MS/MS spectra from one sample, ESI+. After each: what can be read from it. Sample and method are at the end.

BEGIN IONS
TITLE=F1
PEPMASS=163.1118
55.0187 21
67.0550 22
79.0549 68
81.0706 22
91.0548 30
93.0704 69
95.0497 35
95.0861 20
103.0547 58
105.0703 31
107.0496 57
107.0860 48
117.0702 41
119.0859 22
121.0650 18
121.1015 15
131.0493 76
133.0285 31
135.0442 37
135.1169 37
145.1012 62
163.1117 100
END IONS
The ion is C11H15O+. Estimated probability 1.00. CE 27.5.
Peak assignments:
- 55.0187 C3H3O+
- 67.0550 C5H7+ (loss of C6H8O)
- 79.0549 C6H7+ (loss of C5H8O)
- 81.0706 C6H9+ (loss of C5H6O)
- 91.0548 C7H7+ (loss of C4H8O)
- 93.0704 C7H9+ (loss of C4H6O)
- 95.0497 C6H7O+ (loss of C5H8)
- 95.0861 C7H11+ (loss of C4H4O)
- 103.0547 C8H7+ (loss of C3H8O)
- 105.0703 C8H9+ (loss of C3H6O)
- 107.0496 C7H7O+ (loss of C4H8)
- 107.0860 C8H11+ (loss of C3H4O)
- 117.0702 C9H9+ (loss of C2H6O)
- 119.0859 C9H11+ (loss of C2H4O)
- 121.0650 C8H9O+ (loss of C3H6)
- 121.1015 C9H13+ (loss of C2H2O)
- 135.1169 C10H15+ (loss of CO)
- 145.1012 C11H13+ (loss of H2O)
- 163.1117 precursor

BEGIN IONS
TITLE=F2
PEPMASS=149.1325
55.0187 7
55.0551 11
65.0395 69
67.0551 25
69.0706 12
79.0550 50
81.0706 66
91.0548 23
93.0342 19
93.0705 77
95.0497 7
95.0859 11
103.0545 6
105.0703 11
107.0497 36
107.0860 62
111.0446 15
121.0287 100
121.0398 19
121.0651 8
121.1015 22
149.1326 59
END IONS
The ion is C11H17+. Estimated probability 1.00. CE 27.5.
Peak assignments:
- 55.0551 C4H7+ (loss of C7H10)
- 65.0395 C5H5+ (loss of C6H12)
- 67.0551 C5H7+ (loss of C6H10)
- 69.0706 C5H9+ (loss of C6H8)
- 79.0550 C6H7+ (loss of C5H10)
- 81.0706 C6H9+ (loss of C5H8)
- 91.0548 C7H7+ (loss of C4H10)
- 93.0705 C7H9+ (loss of C4H8)
- 95.0859 C7H11+ (loss of C4H6)
- 105.0703 C8H9+ (loss of C3H8)
- 107.0860 C8H11+ (loss of C3H6)
- 121.1015 C9H13+ (loss of C2H4)
- 149.1326 precursor

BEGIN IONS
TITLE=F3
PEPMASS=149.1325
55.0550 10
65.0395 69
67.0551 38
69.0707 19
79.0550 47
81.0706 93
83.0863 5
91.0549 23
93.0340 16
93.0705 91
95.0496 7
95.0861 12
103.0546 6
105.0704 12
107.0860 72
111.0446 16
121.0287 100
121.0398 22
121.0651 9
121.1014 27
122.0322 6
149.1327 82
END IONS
The ion is C11H17+. Estimated probability 1.00. CE 27.5.
Peak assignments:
- 55.0550 C4H7+ (loss of C7H10)
- 65.0395 C5H5+ (loss of C6H12)
- 67.0551 C5H7+ (loss of C6H10)
- 69.0707 C5H9+ (loss of C6H8)
- 79.0550 C6H7+ (loss of C5H10)
- 81.0706 C6H9+ (loss of C5H8)
- 83.0863 C6H11+ (loss of C5H6)
- 91.0549 C7H7+ (loss of C4H10)
- 93.0705 C7H9+ (loss of C4H8)
- 95.0861 C7H11+ (loss of C4H6)
- 105.0704 C8H9+ (loss of C3H8)
- 107.0860 C8H11+ (loss of C3H6)
- 121.1014 C9H13+ (loss of C2H4)
- 149.1327 precursor

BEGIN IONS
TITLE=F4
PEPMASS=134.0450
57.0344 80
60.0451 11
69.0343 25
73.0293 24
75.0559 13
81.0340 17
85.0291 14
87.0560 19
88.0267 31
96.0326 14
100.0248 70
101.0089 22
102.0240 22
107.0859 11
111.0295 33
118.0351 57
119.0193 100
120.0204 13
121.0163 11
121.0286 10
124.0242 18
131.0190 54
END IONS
Mass differences fit C2H2O3 to 60.0451. Small ions: 85.0291 C4H5O2+, 81.0340 C5H5O+, 60.0451 C2H6NO+. CE 27.5.

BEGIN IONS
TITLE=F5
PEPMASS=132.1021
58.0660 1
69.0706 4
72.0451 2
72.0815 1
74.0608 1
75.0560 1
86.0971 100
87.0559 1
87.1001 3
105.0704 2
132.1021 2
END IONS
Tentatively Isoleucine, CCC(C)C(N)C(=O)O or a related isomer (C6H13NO2, [M+H]+). Class: Carboxylic acids and derivatives. Estimated probability 0.53. CE 27.5.
Peak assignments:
- 69.0706 C5H9+ (loss of CH5NO2)
- 86.0971 C5H12N+ (loss of CH2O2)
- 132.1021 precursor
Structure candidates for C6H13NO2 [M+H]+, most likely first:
- 53% Isoleucine, CCC(C)C(N)C(=O)O
- 9% Leucine, CC(C)CC(N)C(=O)O
- 3% Norleucine, CCCCC(N)C(=O)O
- 35% something else

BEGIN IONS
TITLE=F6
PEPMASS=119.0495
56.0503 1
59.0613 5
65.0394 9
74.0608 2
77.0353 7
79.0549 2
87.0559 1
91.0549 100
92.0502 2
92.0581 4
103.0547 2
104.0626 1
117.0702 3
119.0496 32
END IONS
The ion is C8H7O+. Estimated probability 1.00. CE 27.5.
Peak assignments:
- 65.0394 C5H5+ (loss of C3H2O)
- 91.0549 C7H7+ (loss of CO)
- 119.0496 precursor
Structure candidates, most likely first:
- 30% Phenylacetic acid, O=C(O)Cc1ccccc1 as [M+H-H2O]+
- 4% 4-ethenylidenecyclohexa-2,5-dien-1-one, C=C=C1C=CC(=O)C=C1 as [M+H]+
- 66% something else

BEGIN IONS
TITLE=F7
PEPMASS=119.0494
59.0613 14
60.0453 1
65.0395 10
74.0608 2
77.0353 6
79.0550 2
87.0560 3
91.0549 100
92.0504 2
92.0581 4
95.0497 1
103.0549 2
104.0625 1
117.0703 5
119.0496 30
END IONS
The ion is C8H7O+. Estimated probability 1.00. CE 27.5.
Peak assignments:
- 65.0395 C5H5+ (loss of C3H2O)
- 91.0549 C7H7+ (loss of CO)
- 119.0496 precursor
Structure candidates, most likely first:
- 30% Phenylacetic acid, O=C(O)Cc1ccccc1 as [M+H-H2O]+
- 4% 4-ethenylidenecyclohexa-2,5-dien-1-one, C=C=C1C=CC(=O)C=C1 as [M+H]+
- 66% something else

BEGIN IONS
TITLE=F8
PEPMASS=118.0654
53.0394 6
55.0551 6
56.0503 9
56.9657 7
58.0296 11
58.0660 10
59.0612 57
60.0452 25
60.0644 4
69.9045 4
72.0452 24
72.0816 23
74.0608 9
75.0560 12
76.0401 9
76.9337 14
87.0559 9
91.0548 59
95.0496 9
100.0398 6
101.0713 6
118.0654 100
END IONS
The ion is C8H8N+. Much of the strong signal is not assigned to this ion. CE 27.5.

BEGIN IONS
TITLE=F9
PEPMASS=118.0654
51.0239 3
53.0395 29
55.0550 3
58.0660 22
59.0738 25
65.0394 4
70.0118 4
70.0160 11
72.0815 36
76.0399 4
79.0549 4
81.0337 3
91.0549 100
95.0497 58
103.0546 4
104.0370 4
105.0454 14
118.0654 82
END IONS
The ion is C8H8N+. CE 27.5.

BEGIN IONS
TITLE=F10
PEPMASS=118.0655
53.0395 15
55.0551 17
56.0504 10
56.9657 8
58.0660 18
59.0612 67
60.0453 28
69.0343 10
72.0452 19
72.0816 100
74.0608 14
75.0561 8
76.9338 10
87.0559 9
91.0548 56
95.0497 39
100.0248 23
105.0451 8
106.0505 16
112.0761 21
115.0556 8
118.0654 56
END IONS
Best ion formula, uncertain: C8H8N+. Much of the strong signal is not assigned to this ion. CE 27.5.

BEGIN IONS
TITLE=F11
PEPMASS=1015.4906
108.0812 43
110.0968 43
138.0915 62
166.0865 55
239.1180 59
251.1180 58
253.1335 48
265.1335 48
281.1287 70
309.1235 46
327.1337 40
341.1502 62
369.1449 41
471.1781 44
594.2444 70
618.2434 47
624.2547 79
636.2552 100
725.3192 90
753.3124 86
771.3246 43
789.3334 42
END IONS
Small ions: 138.0915 C8H12NO+, 110.0968 C7H12N+, 108.0812 C7H10N+. CE 27.5.

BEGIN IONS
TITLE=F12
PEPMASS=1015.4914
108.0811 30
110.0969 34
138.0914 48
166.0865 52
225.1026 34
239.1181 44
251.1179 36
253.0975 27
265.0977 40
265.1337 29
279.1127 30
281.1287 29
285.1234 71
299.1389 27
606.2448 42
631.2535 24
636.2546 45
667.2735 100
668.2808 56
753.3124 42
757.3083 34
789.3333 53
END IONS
Small ions: 138.0914 C8H12NO+, 110.0969 C7H12N+, 108.0811 C7H10N+. CE 27.5.

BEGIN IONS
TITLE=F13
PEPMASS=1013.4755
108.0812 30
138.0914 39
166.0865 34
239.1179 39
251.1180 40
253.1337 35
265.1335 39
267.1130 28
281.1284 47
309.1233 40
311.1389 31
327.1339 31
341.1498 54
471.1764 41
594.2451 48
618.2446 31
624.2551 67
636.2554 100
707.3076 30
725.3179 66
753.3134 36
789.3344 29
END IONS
Small ions: 138.0914 C8H12NO+, 108.0812 C7H10N+. CE 27.5.

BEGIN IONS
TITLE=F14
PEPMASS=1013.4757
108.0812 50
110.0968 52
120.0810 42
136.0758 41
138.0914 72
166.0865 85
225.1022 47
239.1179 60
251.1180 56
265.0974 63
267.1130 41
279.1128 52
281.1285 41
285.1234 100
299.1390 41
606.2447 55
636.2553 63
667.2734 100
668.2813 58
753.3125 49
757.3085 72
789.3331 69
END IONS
Small ions: 138.0914 C8H12NO+, 136.0758 C8H10NO+, 120.0810 C8H10N+, 110.0968 C7H12N+, 108.0812 C7H10N+. Possible markers: 136.0758 (tyrosine immonium), 120.0810 (phenylalanine immonium). CE 27.5.

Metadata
Study organism: Musa balbisiana
Instrument: Q Exactive
Title: Reference metabolome of Musa balbisiana, several tissues, redundant spectra removed
